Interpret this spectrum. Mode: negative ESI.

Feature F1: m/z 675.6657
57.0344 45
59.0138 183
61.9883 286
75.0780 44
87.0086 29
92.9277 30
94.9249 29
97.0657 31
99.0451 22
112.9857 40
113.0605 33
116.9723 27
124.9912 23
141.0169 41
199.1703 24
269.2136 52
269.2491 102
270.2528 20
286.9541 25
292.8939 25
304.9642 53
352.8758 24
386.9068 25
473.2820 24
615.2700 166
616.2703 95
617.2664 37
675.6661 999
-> Small ions: 113.0605 C6H9O2-, 99.0451 C5H7O2-, 97.0657 C6H9O-, 87.0086 C3H3O3-, 59.0138 C2H3O2-, 57.0344 C3H5O-. No formula scored well. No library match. Retention time: 10.9 min. Energy setting: 30.

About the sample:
Mass spectrometer: Thermo Q Exactive Orbitrap
Run type: blank
Title: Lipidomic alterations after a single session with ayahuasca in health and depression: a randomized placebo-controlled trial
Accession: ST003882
